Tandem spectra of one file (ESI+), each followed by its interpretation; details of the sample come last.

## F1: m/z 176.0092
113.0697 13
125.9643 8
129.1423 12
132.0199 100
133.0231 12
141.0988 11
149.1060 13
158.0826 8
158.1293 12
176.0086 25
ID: Neutral losses: CO2 to 132.0199. Ranked ion formulas (unconfirmed): C5H7NO4P+ 0.09. Retention 5.7 min. CE 12.

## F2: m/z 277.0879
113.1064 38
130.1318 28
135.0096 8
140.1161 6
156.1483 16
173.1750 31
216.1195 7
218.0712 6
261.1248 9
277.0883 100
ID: Low-mass fragments fit 113.1064 C6H13N2+. Retention 5.9 min. CE 19.7.

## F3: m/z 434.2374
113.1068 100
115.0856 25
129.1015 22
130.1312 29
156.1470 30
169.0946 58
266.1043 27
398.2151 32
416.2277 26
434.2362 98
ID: Neutral losses: 2 H2O to 398.2151. Low-mass fragments fit 115.0856 C5H11N2O+. Retention 5.8 min. CE 32.

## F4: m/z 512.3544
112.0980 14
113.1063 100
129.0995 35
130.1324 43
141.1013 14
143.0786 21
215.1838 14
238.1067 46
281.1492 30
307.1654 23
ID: Low-mass fragments fit 130.1324 C6H16N3+, 113.1063 C6H13N2+. Retention 5.5 min. CE 39.

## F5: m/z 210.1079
123.0653 6
125.0936 18
126.1026 15
128.1051 100 C7H14NO+
129.1068 7
138.0516 16 C5H9NNaO2+
150.0527 33
153.0184 6
181.1423 13
210.1072 60 C9H17NNaO3+ precursor
ID: Likely formula C9H17NO3 ([M+Na]+, ion C9H17NNaO3+). Another ion of the same compound would help confirm this. Retention 5.7 min. CE 14.

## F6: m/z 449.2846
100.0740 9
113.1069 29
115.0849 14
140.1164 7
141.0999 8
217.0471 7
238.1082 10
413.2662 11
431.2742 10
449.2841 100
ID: Low-mass fragments fit 140.1164 C7H14N3+. Retention 5.8 min. CE 33.

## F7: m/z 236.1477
102.0903 25 C5H12NO+
104.1063 4
117.0544 4 C5H9O3+
118.0847 100 C5H12NO2+
119.0465 2
119.0880 9
147.0425 9
160.1295 2
162.1103 1
236.1465 13 C10H22NO5+ precursor
ID: Tentative composition C10H22NO5+. Retention 5.1 min. CE 16.

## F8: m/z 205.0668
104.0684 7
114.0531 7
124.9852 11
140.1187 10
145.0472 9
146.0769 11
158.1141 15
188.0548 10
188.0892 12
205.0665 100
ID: Unassigned. Retention 6.1 min. CE 14.

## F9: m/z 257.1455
113.1056 2
140.0668 100 C5H11NNaO2+
141.0704 3
ID: Tentative composition C10H22N2NaO4+. Retention 5.2 min. CE 18.

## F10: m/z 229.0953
114.0982 4
115.0525 4
130.0633 4
142.0859 5
146.0569 6
154.0652 4
158.0940 11 C11H12N+
183.0901 100 C12H11N2+
184.0932 7
229.0957 45 C13H13N2O2+ precursor
ID: Tentative composition C13H13N2O2+. The call may need more than this one scan. Retention 5.6 min. CE 16.
Structure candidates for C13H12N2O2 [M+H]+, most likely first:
0.40 CC1=NC(C(=O)O)Cc2c1[nH]c1ccccc21
0.60 other

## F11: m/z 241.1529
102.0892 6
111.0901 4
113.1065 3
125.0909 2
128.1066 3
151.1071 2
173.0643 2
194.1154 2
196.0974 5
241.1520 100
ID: Tentative composition C12H21N2O3+. The call may need more than this one scan. Retention 6.0 min. CE 17.

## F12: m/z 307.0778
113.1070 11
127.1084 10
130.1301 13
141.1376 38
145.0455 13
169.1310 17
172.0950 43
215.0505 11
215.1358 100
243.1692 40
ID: Low-mass fragments fit 172.0950 C8H14NO3+. Retention 6.2 min. CE 22.1.

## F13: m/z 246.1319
100.0743 8 C5H10NO+
102.0535 20 C4H8NO2+
107.0843 6 C8H11+
130.1307 8
132.0157 6
142.0852 49 C7H12NO2+
153.1305 7
186.1110 100 C9H16NO3+
187.1122 17
246.1317 52 C11H20NO5+ precursor
ID: Tentative composition C11H20NO5+. Retention 5.5 min. CE 17.

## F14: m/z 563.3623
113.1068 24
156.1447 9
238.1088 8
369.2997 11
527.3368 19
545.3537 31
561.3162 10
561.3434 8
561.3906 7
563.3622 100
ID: No confident match or formula. Retention 5.7 min. CE 42.6.

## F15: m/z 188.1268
113.1068 4
125.1136 2
128.1056 100 C7H14NO+
129.1086 5
130.1297 3
142.1218 3
170.0537 2
170.1222 2
171.1550 4
188.1263 95 C9H18NO3+ precursor
ID: Tentative composition C9H18NO3+. The call may need more than this one scan. Retention 5.5 min. CE 13.
Structure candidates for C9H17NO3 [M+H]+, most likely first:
0.51 2-amino-4-oxononanoic acid, CCCCCC(=O)CC(N)C(=O)O
0.49 other

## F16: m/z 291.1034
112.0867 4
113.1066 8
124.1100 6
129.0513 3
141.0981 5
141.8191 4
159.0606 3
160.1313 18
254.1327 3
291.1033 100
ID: Neutral losses: C5H8O4 to 159.0606, C6H10O5 to 129.0513. Retention 5.9 min. CE 21.

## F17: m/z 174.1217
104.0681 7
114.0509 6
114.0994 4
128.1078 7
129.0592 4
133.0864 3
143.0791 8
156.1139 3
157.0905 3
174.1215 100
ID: Neutral losses: CH5N to 143.0791. Retention 6.0 min. CE 11.

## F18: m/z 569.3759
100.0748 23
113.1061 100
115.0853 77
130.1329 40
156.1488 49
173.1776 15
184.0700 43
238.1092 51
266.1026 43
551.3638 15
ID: Neutral losses: H2O to 551.3638. Low-mass fragments fit 130.1329 C6H16N3+, 115.0853 C5H11N2O+, 113.1061 C6H13N2+, 100.0748 C5H10NO+. Retention 5.7 min. CE 43.

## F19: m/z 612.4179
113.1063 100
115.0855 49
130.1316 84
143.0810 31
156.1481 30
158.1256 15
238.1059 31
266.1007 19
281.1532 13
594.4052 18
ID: Neutral losses: H2O to 594.4052. Low-mass fragments fit 156.1481 C8H18N3+, 115.0855 C5H11N2O+, 113.1063 C6H13N2+. Retention 5.5 min. CE 47.

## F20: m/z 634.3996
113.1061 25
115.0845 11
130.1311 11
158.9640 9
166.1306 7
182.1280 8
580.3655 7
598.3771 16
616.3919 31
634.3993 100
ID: Neutral losses: 2 H2O to 598.3771, 3 H2O to 580.3655. Low-mass fragments fit 113.1061 C6H13N2+. Retention 5.7 min. CE 48.

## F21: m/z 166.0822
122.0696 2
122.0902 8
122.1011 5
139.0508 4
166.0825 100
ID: Tentative composition C7H13NNaO2+. A better scan would help confirm this. Retention 5.6 min. CE 11.

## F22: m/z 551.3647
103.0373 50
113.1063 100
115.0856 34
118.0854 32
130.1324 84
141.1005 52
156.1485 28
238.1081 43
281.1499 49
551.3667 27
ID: Low-mass fragments fit 141.1005 C7H13N2O+, 130.1324 C6H16N3+, 118.0854 C5H12NO2+, 115.0856 C5H11N2O+, 113.1063 C6H13N2+. Retention 5.4 min. CE 42.

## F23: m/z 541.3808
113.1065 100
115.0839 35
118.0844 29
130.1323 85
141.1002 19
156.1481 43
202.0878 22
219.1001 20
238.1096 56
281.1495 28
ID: Low-mass fragments fit 156.1481 C8H18N3+, 130.1323 C6H16N3+, 113.1065 C6H13N2+. Retention 5.4 min. CE 41.

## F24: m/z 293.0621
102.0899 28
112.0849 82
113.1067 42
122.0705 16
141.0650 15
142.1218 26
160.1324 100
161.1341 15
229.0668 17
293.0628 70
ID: Low-mass fragments fit 122.0705 C6H8N3+, 102.0899 C5H12NO+. Retention 5.7 min. CE 21.

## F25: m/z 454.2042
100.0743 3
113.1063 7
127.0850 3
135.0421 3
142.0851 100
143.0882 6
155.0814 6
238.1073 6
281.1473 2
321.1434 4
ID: Low-mass fragments fit 142.0851 C7H12NO2+, 113.1063 C6H13N2+. Retention 6.0 min. CE 34.

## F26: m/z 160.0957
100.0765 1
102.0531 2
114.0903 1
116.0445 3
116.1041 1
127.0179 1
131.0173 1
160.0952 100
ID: Ion formula C7H14NO3+; adduct and structure open. A better scan would help confirm this. Retention 5.9 min. CE 10.

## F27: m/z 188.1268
102.0537 4 C4H8NO2+
118.0617 4
124.1094 3
128.1054 59 C7H14NO+
129.1069 4
130.0495 8 C5H8NO3+
130.0845 3 C6H12NO2+
146.0594 12
170.1155 5 C9H16NO2+
188.1264 100 C9H18NO3+ precursor
ID: Likely formula C9H17NO3 ([M+H]+, ion C9H18NO3+). Retention 6.0 min. CE 13.

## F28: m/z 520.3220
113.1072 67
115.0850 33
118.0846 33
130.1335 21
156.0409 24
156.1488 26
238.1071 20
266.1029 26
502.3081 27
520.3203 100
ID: Low-mass fragments fit 118.0846 C5H12NO2+, 115.0850 C5H11N2O+. Retention 5.4 min. CE 39.

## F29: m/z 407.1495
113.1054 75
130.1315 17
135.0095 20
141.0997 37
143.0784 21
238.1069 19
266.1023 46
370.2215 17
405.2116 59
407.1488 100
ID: Not annotated. Retention 5.9 min. CE 30.

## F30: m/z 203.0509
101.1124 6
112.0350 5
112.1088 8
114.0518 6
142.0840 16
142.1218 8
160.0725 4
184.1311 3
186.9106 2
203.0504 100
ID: Not annotated. Retention 5.7 min. CE 14.

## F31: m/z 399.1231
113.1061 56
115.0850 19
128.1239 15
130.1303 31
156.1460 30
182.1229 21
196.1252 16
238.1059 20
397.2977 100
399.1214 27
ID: Low-mass fragments fit 115.0850 C5H11N2O+, 113.1061 C6H13N2+. Retention 5.7 min. CE 29.

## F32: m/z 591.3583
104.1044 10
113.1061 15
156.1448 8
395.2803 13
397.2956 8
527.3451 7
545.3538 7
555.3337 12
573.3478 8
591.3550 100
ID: Low-mass fragments fit 113.1061 C6H13N2+. Retention 5.6 min. CE 45.

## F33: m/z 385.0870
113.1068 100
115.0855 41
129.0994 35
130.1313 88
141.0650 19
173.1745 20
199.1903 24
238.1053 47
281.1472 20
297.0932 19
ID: Low-mass fragments fit 173.1745 C8H21N4+, 115.0855 C5H11N2O+. Retention 6.1 min. CE 28.

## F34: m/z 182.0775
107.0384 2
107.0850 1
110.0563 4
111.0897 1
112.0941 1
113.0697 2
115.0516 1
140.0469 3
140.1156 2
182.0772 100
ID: Tentative composition C7H13NNaO3+. Another ion of the same compound would help confirm this. Retention 5.9 min. CE 12.1.

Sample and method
Organism: Homo sapiens
Instrument: Agilent 6550 QTOF
Material: follicular fluid
Method: HILIC positive mode
Clinical group: unexplained infertility
This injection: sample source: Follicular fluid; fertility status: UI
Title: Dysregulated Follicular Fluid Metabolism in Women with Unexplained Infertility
